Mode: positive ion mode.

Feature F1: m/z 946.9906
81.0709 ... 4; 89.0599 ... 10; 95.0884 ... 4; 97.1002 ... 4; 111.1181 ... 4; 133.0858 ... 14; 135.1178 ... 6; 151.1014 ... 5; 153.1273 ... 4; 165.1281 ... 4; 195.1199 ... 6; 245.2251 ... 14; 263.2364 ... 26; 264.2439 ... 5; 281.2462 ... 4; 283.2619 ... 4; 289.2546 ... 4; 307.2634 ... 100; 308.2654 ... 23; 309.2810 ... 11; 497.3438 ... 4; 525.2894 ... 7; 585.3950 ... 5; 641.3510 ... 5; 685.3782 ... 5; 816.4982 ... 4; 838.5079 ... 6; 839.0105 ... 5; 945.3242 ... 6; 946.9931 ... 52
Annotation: Small ions: 133.0858 C6H13O3+, 89.0599 C4H9O2+. Elutes at 709 s.

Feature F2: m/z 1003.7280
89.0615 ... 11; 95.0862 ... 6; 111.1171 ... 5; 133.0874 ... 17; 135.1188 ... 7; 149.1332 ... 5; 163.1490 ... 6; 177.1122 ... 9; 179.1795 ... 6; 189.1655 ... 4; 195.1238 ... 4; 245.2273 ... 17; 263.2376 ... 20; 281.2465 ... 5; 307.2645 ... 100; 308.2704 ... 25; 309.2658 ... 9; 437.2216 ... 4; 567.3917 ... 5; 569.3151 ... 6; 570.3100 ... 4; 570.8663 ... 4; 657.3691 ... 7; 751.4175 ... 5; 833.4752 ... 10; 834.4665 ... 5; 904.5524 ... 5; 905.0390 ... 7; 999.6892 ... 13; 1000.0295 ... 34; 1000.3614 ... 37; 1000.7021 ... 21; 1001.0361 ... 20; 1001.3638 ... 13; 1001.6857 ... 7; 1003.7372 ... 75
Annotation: Small ions: 111.1171 C8H15+, 95.0862 C7H11+. Elutes at 730 s.

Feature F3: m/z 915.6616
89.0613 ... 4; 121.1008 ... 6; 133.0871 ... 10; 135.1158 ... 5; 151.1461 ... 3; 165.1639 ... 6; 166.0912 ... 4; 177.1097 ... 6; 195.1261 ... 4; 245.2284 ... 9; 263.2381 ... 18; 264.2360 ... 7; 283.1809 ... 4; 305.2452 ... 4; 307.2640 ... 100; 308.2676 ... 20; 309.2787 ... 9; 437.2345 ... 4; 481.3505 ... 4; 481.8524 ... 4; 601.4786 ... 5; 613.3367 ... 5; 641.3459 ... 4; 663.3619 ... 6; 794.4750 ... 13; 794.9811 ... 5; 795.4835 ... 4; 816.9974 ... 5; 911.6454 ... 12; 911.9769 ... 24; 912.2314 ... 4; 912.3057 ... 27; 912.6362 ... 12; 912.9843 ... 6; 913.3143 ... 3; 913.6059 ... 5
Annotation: Small ions: 165.1639 C12H21+, 121.1008 C9H13+. Elutes at 715 s.

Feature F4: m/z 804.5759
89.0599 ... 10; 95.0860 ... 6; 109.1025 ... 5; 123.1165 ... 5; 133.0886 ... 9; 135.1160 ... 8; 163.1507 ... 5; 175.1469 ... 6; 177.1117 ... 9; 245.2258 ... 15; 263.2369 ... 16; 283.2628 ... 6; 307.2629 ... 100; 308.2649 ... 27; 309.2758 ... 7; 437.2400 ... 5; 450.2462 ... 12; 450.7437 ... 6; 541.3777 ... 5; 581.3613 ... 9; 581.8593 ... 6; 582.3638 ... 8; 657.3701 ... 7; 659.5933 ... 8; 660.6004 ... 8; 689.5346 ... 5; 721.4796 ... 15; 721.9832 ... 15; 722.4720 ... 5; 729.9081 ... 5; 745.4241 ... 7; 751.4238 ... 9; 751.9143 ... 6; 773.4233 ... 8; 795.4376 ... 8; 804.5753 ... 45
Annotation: Small ions: 123.1165 C9H15+, 95.0860 C7H11+, 89.0599 C4H9O2+. Elutes at 786 s.

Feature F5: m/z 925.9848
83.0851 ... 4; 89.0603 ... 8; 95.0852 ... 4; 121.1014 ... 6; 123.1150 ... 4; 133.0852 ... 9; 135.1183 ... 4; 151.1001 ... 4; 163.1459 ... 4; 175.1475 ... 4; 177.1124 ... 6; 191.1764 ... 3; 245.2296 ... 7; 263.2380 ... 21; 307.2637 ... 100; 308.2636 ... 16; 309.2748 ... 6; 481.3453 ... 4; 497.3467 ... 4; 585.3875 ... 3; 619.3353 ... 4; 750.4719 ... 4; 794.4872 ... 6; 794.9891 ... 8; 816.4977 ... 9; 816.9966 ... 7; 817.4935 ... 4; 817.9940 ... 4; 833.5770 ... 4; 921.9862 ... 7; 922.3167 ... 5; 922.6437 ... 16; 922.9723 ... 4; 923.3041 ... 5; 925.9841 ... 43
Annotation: Small ions: 121.1014 C9H13+, 89.0603 C4H9O2+. Elutes at 737 s.

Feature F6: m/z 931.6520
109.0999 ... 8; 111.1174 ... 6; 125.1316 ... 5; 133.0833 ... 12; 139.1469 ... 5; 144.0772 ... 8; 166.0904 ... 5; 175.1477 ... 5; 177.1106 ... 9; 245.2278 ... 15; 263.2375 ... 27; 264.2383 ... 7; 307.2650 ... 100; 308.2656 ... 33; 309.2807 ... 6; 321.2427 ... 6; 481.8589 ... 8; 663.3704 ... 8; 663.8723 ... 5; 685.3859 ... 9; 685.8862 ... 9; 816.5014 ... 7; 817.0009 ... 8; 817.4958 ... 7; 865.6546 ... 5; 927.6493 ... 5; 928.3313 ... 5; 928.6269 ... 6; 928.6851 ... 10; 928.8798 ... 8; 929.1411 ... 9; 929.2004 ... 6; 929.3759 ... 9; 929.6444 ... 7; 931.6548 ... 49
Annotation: Small ions: 144.0772 C5H10N3O2+, 111.1174 C8H15+. Elutes at 720 s.

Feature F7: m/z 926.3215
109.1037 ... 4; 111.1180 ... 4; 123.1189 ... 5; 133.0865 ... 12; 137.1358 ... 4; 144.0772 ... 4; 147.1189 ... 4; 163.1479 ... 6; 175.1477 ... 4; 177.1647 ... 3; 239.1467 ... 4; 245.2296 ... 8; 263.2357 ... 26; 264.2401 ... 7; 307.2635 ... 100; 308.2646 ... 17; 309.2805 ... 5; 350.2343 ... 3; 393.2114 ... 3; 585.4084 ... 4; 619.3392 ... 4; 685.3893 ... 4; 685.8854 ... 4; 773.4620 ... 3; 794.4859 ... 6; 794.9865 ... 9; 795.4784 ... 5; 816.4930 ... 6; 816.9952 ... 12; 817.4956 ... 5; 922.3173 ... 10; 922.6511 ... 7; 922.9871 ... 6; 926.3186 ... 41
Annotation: Small ions: 163.1479 C12H19+, 133.0865 C6H13O3+. Elutes at 738 s.

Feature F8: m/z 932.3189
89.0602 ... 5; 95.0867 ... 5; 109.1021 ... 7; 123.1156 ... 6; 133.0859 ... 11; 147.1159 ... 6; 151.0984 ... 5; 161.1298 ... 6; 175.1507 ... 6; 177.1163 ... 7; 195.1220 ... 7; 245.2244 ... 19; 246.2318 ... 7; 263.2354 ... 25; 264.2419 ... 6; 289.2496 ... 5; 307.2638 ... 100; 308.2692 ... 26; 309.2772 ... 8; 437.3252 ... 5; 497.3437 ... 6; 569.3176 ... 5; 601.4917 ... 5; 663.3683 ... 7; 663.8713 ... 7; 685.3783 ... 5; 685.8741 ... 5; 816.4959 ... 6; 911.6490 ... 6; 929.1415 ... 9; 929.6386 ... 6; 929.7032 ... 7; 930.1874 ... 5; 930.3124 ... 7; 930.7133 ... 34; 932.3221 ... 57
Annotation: Small ions: 133.0859 C6H13O3+, 89.0602 C4H9O2+. Elutes at 710 s.

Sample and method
Source given for the study: food metagenome
Acquired on: maXis
Method: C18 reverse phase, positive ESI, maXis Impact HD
Material: food
Extract: ethanol-water
Data set: GFOP - Food - Plate1-26;28
Keywords: Food, Global FoodOmics, GFOP, Beverage
